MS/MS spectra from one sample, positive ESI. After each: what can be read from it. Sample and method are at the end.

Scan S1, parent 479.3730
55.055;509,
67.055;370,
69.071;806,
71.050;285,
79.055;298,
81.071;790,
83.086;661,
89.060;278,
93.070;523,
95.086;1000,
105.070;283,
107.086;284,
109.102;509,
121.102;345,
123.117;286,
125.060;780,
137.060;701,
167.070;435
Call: Likely formula C29H50O5 ([M+H]+, ion C29H51O5+). Estimated probability 0.77. CE 27.5.
Peak formulas, by exact mass: 55.055: C4H7+ | 67.055: C5H7+ | 69.071: C5H9+ | 71.050: C4H7O+ | 79.055: C6H7+ | 81.071: C6H9+ | 83.086: C6H11+ | 93.070: C7H9+ | 95.086: C7H11+ | 105.070: C8H9+ | 107.086: C8H11+ | 109.102: C8H13+ | 121.102: C9H13+ | 123.117: C9H15+ | 125.060: C7H9O2+ | 137.060: C8H9O2+ | 167.070: C9H11O3+

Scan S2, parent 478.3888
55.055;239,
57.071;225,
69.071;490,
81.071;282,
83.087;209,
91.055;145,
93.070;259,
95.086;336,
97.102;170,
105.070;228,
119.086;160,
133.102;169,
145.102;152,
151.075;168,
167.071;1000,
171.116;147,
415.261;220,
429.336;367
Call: Tentative composition C29H52NO4+. Estimated probability 0.81. CE 27.5.
Peak formulas, by exact mass: 55.055: C4H7+ | 57.071: C4H9+ | 69.071: C5H9+ | 81.071: C6H9+ | 83.087: C6H11+ | 91.055: C7H7+ | 93.070: C7H9+ | 95.086: C7H11+ | 97.102: C7H13+ | 105.070: C8H9+ | 119.086: C9H11+ | 133.102: C10H13+ | 145.102: C11H13+ | 151.075: C9H11O2+ | 167.071: C9H11O3+ | 171.116: C13H15+ | 429.336: C28H45O3+ loss of CH7NO

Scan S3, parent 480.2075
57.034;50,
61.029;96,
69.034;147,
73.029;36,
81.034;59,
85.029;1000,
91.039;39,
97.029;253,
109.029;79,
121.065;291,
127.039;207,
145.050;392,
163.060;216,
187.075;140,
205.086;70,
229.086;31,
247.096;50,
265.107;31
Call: Tentatively OCC1OC(OCCc2ccc(OC3OC(CO)C(O)C(O)C3O)cc2)C(O)C(O)C1O or a related isomer (C20H30O12, [M+NH4]+). Estimated probability 0.52. CE 27.5.
Peak formulas, by exact mass: 57.034: C3H5O+ | 61.029: C2H5O2+ | 69.034: C4H5O+ | 81.034: C5H5O+ | 85.029: C4H5O2+ | 97.029: C5H5O2+ | 109.029: C6H5O2+ | 121.065: C8H9O+ | 127.039: C6H7O3+ | 145.050: C6H9O4+ | 163.060: C6H11O5+ | 187.075: C12H11O2+ | 205.086: C12H13O3+ | 247.096: C14H15O4+

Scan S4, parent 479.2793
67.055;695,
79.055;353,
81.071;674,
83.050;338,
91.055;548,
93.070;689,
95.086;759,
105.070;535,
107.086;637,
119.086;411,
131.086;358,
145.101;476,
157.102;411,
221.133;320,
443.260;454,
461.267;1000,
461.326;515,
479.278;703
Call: Ion formula C30H39O5+; adduct and structure open. Estimated probability 0.95. CE 27.5.
Peak formulas, by exact mass: 67.055: C5H7+ | 79.055: C6H7+ | 81.071: C6H9+ | 83.050: C5H7O+ | 91.055: C7H7+ | 93.070: C7H9+ | 95.086: C7H11+ | 105.070: C8H9+ | 107.086: C8H11+ | 119.086: C9H11+ | 131.086: C10H11+ | 145.101: C11H13+ | 157.102: C12H13+ | 221.133: C17H17+ | 443.260: C30H35O3+ loss of 2 H2O | 479.278: C30H39O5+ precursor

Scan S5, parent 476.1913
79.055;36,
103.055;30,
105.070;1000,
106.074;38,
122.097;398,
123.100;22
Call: Low-mass fragments fit 122.097 C8H12N+, 105.070 C8H9+. CE 27.5.

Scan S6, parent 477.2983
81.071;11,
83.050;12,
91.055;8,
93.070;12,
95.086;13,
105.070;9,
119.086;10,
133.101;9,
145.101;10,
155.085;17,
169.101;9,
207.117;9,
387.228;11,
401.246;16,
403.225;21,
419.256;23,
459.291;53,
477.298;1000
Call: Low-mass fragments fit 169.101 C13H13+, 155.085 C12H11+, 145.101 C11H13+, 133.101 C10H13+, 119.086 C9H11+, 105.070 C8H9+, 95.086 C7H11+, 93.070 C7H9+, 91.055 C7H7+, 83.050 C5H7O+. CE 27.5.

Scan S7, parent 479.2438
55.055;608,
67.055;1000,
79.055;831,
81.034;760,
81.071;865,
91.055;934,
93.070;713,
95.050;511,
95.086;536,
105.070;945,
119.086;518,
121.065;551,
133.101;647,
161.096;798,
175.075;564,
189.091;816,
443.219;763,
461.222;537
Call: Low-mass fragments fit 161.096 C11H13O+, 133.101 C10H13+, 121.065 C8H9O+, 119.086 C9H11+, 105.070 C8H9+, 95.086 C7H11+, 95.050 C6H7O+, 93.070 C7H9+, 91.055 C7H7+. CE 27.5.

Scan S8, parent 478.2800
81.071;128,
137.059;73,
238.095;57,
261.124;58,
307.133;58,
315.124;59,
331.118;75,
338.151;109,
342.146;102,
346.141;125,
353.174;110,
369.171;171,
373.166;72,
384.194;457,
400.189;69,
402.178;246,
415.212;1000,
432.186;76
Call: Likely formula C26H36O7 ([M+NH4]+, ion C26H40NO7+). Estimated probability 0.88. CE 27.5.
Possible structures for C26H36O7 [M+NH4]+ (probability): Marlignan J, CCOC1c2cc(OC)c(OC)c(OC)c2-c2c(cc(OC)c(OC)c2OC)CC(C)C1C (20%) | something else (80%)
Peak formulas, by exact mass: 81.071: C6H9+ | 137.059: C8H9O2+ | 346.141: C19H22O6+• | 384.194: C23H28O5+• | 415.212: C24H31O6+ loss of C2H9NO

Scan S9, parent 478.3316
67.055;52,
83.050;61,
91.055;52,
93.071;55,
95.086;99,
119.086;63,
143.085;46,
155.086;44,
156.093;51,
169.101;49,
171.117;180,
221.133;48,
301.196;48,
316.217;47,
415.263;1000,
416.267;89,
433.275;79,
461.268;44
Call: Tentative composition C31H44NO3+. Estimated probability 0.56. CE 27.5.
Peak formulas, by exact mass: 67.055: C5H7+ | 83.050: C5H7O+ | 91.055: C7H7+ | 93.071: C7H9+ | 95.086: C7H11+ | 119.086: C9H11+ | 143.085: C11H11+ | 155.086: C12H11+ | 169.101: C13H13+ | 171.117: C13H15+ | 221.133: C17H17+ | 301.196: C23H25+ | 415.263: C29H35O2+ loss of C2H9NO | 433.275: C29H37O3+ loss of C2H7N

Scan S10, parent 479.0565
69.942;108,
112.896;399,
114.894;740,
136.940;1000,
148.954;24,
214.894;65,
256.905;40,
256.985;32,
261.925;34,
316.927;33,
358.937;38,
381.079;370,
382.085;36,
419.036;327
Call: Likely inorganic or metal-containing ion. Estimated probability 0.65. CE 27.5.

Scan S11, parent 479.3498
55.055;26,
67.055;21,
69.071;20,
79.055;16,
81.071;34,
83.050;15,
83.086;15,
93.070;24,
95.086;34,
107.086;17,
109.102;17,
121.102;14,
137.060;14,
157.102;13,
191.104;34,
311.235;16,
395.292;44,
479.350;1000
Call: Tentative composition C30H48NaO3+. Estimated probability 0.88. CE 27.5.
Peak formulas, by exact mass: 55.055: C4H7+ | 67.055: C5H7+ | 69.071: C5H9+ | 79.055: C6H7+ | 81.071: C6H9+ | 83.050: C5H7O+ | 83.086: C6H11+ | 93.070: C7H9+ | 95.086: C7H11+ | 107.086: C8H11+ | 109.102: C8H13+ | 121.102: C9H13+ | 137.060: C8H9O2+ | 157.102: C12H13+ | 191.104: C10H16NaO2+ | 311.235: C20H32NaO+ | 395.292: C25H40NaO2+ loss of C5H8O | 479.350: C30H48NaO3+ precursor

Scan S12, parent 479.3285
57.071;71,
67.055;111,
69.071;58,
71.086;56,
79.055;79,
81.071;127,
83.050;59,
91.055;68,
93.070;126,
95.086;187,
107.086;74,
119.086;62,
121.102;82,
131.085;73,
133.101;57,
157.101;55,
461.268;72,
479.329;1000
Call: Low-mass fragments fit 157.101 C12H13+, 133.101 C10H13+, 131.085 C10H11+, 121.102 C9H13+, 119.086 C9H11+, 95.086 C7H11+, 93.070 C7H9+, 91.055 C7H7+, 83.050 C5H7O+, 79.055 C6H7+. CE 27.5.

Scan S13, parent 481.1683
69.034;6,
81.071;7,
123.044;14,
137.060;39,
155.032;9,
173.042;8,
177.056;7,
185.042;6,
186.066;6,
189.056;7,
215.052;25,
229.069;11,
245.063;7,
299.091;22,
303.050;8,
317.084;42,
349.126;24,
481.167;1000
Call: Precursor loses C5H8O4 to 349.126. Low-mass fragments fit 123.044 C7H7O2+, 81.071 C6H9+. CE 27.5.

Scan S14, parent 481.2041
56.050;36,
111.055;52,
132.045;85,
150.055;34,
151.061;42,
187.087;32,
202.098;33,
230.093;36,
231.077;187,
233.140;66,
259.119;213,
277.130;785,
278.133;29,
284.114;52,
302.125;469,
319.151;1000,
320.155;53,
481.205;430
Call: Formula candidates: C20H29N6O8+, score 0.14. Precursor loses C6H10O5 to 319.151. Low-mass fragments fit 111.055 C5H7N2O+. CE 27.5.

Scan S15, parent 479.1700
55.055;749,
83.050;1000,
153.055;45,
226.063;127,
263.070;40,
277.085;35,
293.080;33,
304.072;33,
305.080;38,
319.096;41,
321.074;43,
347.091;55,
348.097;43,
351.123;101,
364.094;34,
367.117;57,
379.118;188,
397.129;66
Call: Tentative composition C27H27O8+. Estimated probability 0.74. CE 27.5.
Peak formulas, by exact mass: 55.055: C4H7+ | 83.050: C5H7O+ | 153.055: C8H9O3+ | 226.063: C14H10O3+• | 347.091: C21H15O5+ | 351.123: C21H19O5+ | 367.117: C21H19O6+ | 379.118: C22H19O6+ | 397.129: C22H21O7+ loss of C5H6O

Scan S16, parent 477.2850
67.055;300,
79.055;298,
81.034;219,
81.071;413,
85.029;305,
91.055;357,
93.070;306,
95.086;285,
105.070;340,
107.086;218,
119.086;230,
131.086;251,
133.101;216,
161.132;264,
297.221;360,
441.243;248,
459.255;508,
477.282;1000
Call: Precursor loses C6H12O6 to 297.221. Low-mass fragments fit 161.132 C12H17+, 133.101 C10H13+, 131.086 C10H11+, 119.086 C9H11+, 107.086 C8H11+, 105.070 C8H9+, 95.086 C7H11+, 93.070 C7H9+, 91.055 C7H7+. CE 27.5.

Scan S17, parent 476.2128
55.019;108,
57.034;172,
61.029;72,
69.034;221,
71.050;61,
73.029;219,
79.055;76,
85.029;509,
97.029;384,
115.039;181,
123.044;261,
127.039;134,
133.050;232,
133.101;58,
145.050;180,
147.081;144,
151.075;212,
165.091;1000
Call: Tentatively Gein, C=CCc1ccc(OC2OC(COC3OCC(O)C(O)C3O)C(O)C(O)C2O)c(OC)c1 or a related isomer (C21H30O11, [M+NH4]+). Estimated probability 0.52. CE 27.5.
Possible structures for C21H30O11 [M+NH4]+ (probability): Gein, C=CCc1ccc(OC2OC(COC3OCC(O)C(O)C3O)C(O)C(O)C2O)c(OC)c1 (44%) | something else (56%)
Peak formulas, by exact mass: 55.019: C3H3O+ | 57.034: C3H5O+ | 61.029: C2H5O2+ | 69.034: C4H5O+ | 71.050: C4H7O+ | 73.029: C3H5O2+ | 79.055: C6H7+ | 85.029: C4H5O2+ | 97.029: C5H5O2+ | 115.039: C5H7O3+ | 123.044: C7H7O2+ | 127.039: C6H7O3+ | 133.050: C5H9O4+ | 133.101: C10H13+ | 145.050: C6H9O4+ | 147.081: C10H11O+ | 151.075: C9H11O2+ | 165.091: C10H13O2+

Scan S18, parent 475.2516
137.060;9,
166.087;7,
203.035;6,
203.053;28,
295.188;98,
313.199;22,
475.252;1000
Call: Tentative composition C21H40NaO10+. Estimated probability 0.73. CE 27.5.
Peak formulas, by exact mass: 137.060: C8H9O2+ | 203.035: C11H7O4+ | 203.053: C6H12NaO6+ | 295.188: C15H28NaO4+ | 313.199: C15H30NaO5+ | 475.252: C21H40NaO10+ precursor

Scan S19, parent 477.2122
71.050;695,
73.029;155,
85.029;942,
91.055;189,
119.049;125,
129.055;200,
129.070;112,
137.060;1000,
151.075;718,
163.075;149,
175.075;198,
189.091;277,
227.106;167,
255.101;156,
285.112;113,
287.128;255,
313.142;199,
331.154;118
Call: Likely formula C25H32O9 ([M+H]+, ion C25H33O9+). Estimated probability 0.78. CE 27.5.
Peak formulas, by exact mass: 71.050: C4H7O+ | 73.029: C3H5O2+ | 85.029: C4H5O2+ | 91.055: C7H7+ | 119.049: C8H7O+ | 129.055: C6H9O3+ | 129.070: C10H9+ | 137.060: C8H9O2+ | 151.075: C9H11O2+ | 163.075: C10H11O2+ | 175.075: C11H11O2+ | 189.091: C12H13O2+ | 255.101: C16H15O3+ | 285.112: C17H17O4+ | 287.128: C17H19O4+ | 331.154: C19H23O5+

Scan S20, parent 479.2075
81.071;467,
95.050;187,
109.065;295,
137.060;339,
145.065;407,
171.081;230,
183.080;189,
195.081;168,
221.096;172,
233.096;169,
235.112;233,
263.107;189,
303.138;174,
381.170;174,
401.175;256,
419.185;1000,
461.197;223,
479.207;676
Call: Precursor loses H2O to 461.197. Low-mass fragments fit 109.065 C7H9O+, 95.050 C6H7O+. CE 27.5.

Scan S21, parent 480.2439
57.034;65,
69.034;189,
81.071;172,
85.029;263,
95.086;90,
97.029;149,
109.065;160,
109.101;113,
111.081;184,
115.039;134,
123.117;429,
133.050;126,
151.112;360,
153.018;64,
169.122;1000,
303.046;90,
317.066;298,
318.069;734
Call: Tentatively CC1=CCCC(C)CCOC2OC(COC3OCC(O)C(O)C3OC1=O)C(O)C(O)C2O or a related isomer (C21H34O11, [M+NH4]+). Estimated probability 0.54. CE 27.5.
Peak formulas, by exact mass: 57.034: C3H5O+ | 69.034: C4H5O+ | 81.071: C6H9+ | 85.029: C4H5O2+ | 95.086: C7H11+ | 97.029: C5H5O2+ | 109.065: C7H9O+ | 109.101: C8H13+ | 111.081: C7H11O+ | 115.039: C5H7O3+ | 123.117: C9H15+ | 133.050: C5H9O4+ | 151.112: C10H15O+ | 153.018: C7H5O4+ | 169.122: C10H17O2+

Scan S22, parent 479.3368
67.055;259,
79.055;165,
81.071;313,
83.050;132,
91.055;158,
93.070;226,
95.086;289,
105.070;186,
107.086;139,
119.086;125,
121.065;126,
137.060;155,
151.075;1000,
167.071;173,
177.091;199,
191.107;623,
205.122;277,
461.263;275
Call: Likely formula C28H46O6 ([M+H]+, ion C28H47O6+). Estimated probability 0.77. CE 27.5.
Peak formulas, by exact mass: 67.055: C5H7+ | 79.055: C6H7+ | 81.071: C6H9+ | 83.050: C5H7O+ | 91.055: C7H7+ | 93.070: C7H9+ | 95.086: C7H11+ | 105.070: C8H9+ | 107.086: C8H11+ | 119.086: C9H11+ | 121.065: C8H9O+ | 137.060: C8H9O2+ | 151.075: C9H11O2+ | 167.071: C9H11O3+ | 177.091: C11H13O2+ | 191.107: C12H15O2+ | 205.122: C13H17O2+

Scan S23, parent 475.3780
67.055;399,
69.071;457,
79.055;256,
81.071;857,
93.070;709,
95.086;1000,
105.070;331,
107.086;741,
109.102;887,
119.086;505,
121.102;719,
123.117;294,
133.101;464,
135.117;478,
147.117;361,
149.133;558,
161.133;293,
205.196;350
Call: Likely formula C30H50O4 ([M+H]+, ion C30H51O4+). Estimated probability 0.78. CE 27.5.
Peak formulas, by exact mass: 67.055: C5H7+ | 69.071: C5H9+ | 79.055: C6H7+ | 81.071: C6H9+ | 93.070: C7H9+ | 95.086: C7H11+ | 105.070: C8H9+ | 107.086: C8H11+ | 109.102: C8H13+ | 119.086: C9H11+ | 121.102: C9H13+ | 123.117: C9H15+ | 133.101: C10H13+ | 135.117: C10H15+ | 147.117: C11H15+ | 149.133: C11H17+ | 161.133: C12H17+ | 205.196: C15H25+

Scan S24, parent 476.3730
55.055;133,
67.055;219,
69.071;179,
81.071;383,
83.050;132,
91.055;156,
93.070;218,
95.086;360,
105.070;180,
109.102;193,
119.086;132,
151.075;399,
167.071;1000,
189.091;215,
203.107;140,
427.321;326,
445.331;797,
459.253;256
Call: Likely formula C29H46O4 ([M+NH4]+, ion C29H50NO4+). Estimated probability 0.76. CE 27.5.
Peak formulas, by exact mass: 55.055: C4H7+ | 67.055: C5H7+ | 69.071: C5H9+ | 81.071: C6H9+ | 83.050: C5H7O+ | 91.055: C7H7+ | 93.070: C7H9+ | 95.086: C7H11+ | 105.070: C8H9+ | 109.102: C8H13+ | 119.086: C9H11+ | 151.075: C9H11O2+ | 167.071: C9H11O3+ | 189.091: C12H13O2+ | 203.107: C13H15O2+ | 427.321: C28H43O3+ loss of CH7NO | 445.331: C28H45O4+ loss of CH5N

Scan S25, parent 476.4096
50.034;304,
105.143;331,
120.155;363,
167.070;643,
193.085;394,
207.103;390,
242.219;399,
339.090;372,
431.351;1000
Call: Tentative composition C30H54NO3+. CE 27.5.

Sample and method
Source given for the study: Schisandra chinensis
MS platform: Q Exactive
Data set: Reference metabolome of Schisandra chinensis, several tissues, redundant spectra removed
